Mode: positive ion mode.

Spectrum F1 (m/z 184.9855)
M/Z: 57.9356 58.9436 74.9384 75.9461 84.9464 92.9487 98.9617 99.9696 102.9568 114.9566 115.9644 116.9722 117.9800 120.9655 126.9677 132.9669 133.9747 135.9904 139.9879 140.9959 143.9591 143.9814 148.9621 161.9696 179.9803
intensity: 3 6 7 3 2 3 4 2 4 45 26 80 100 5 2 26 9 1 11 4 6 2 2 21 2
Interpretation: Reads as inorganic or metal-containing ion. Estimated probability 0.80. tR 368 s.

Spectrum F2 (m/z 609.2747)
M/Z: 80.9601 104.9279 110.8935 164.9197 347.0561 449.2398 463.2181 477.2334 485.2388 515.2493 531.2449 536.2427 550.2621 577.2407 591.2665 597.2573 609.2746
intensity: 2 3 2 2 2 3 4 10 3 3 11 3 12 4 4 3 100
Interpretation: Losses from the precursor: H2O to 591.2665, C5H8O4 to 477.2334, C6H10O4 to 463.2181. Candidate ion formulas, none certain: C32H41N4O6S+ 0.16. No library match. tR 373 s.

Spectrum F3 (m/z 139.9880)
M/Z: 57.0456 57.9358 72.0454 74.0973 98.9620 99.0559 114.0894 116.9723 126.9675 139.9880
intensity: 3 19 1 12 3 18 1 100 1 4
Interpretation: Reads as inorganic or metal-containing ion. A better scan would help confirm this. Estimated probability 0.78. tR 369 s.

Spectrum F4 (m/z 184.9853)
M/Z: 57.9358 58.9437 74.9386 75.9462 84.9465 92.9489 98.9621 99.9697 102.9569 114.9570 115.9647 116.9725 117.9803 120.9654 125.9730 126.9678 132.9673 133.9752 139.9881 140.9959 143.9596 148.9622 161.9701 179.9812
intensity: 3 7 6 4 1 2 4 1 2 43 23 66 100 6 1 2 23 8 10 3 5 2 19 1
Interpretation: Reads as inorganic or metal-containing ion. Estimated probability 0.80. tR 371 s.

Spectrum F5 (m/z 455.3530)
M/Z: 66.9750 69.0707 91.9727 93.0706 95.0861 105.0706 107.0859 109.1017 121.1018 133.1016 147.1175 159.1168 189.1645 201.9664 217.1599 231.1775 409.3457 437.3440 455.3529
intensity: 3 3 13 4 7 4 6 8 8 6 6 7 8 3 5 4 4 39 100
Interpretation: Likely formula C30H46O3 ([M+H]+, ion C30H47O3+). Class: Prenol lipids. Estimated probability 0.71. tR 371 s.
Structure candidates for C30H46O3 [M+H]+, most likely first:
  glycyrrhetaldehyde, CC1(C=O)CCC2(C)CCC3(C)C(=CC(=O)C4C5(C)CCC(O)C(C)(C)C5CCC43C)C2C1, p=0.07
  CC1(C)CCC2(C=O)CCC3(C)C(C(=O)CC4C5(C)CCC(=O)C(C)(C)C5CCC43C)C2C1, p=0.05
  CC(C)C1=C2C3CCC4C5(C)CCC(O)C(C)(C)C5CCC4(C)C3(C)CCC2(C=O)CC1=O, p=0.04
  Elemonic acid, CC(C)=CCCC(C(=O)O)C1CCC2(C)C3=C(CCC12C)C1(C)CCC(=O)C(C)(C)C1CC3, p=0.04
  other, p=0.80
Fragment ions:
  455.3529: C30H47O3+ (precursor)
  437.3440: C30H45O2+ (H2O lost)
  217.1599: C15H21O+
  189.1645: C14H21+
  159.1168: C12H15+
  147.1175: C11H15+
  133.1016: C10H13+
  121.1018: C9H13+
  109.1017: C8H13+
  107.0859: C8H11+
  105.0706: C8H9+
  95.0861: C7H11+
  93.0706: C7H9+
  69.0707: C5H9+

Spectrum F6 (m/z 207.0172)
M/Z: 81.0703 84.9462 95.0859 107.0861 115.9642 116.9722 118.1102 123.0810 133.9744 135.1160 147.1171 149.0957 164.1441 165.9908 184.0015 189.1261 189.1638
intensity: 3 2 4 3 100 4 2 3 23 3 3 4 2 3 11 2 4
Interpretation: Reads as inorganic or metal-containing ion. Estimated probability 0.80. tR 370 s.

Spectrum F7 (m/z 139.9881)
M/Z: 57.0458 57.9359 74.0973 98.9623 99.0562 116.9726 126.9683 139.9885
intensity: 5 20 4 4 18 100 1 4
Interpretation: Reads as inorganic or metal-containing ion. A better scan would help confirm this. Estimated probability 0.78. tR 372 s.

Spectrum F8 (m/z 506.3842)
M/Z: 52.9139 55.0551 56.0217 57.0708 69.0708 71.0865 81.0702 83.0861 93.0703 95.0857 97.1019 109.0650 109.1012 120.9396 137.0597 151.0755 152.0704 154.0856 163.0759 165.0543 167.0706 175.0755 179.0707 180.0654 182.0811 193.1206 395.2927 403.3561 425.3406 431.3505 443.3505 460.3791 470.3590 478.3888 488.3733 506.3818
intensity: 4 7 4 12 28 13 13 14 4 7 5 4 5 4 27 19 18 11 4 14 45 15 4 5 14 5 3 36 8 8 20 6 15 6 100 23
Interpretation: Likely formula C30H51NO5 ([M+H]+, ion C30H52NO5+). Estimated probability 0.80. tR 368 s.
Fragment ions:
  506.3818: C30H52NO5+ (precursor)
  488.3733: C30H50NO4+ (H2O lost)
  478.3888: C29H52NO4+ (CO lost)
  460.3791: C29H50NO3+ (CH2O2 lost)
  182.0811: C9H12NO3+
  180.0654: C9H10NO3+
  175.0755: C11H11O2+
  167.0706: C9H11O3+
  165.0543: C9H9O3+
  163.0759: C10H11O2+
  152.0704: C8H10NO2+
  151.0755: C9H11O2+
  137.0597: C8H9O2+
  109.1012: C8H13+
  97.1019: C7H13+
  95.0857: C7H11+
  93.0703: C7H9+
  83.0861: C6H11+
  81.0702: C6H9+
  71.0865: C5H11+
  69.0708: C5H9+
  57.0708: C4H9+
  55.0551: C4H7+

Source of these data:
Species: Carissa bispinosa
Acquired on: Q Exactive
Preparation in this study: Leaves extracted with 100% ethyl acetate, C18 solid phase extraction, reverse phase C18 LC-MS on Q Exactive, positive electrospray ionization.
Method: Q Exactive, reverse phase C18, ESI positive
Extract: ethyl acetate (100%)
Material: leaves
Title: sdiv ecometabolomics toydataset
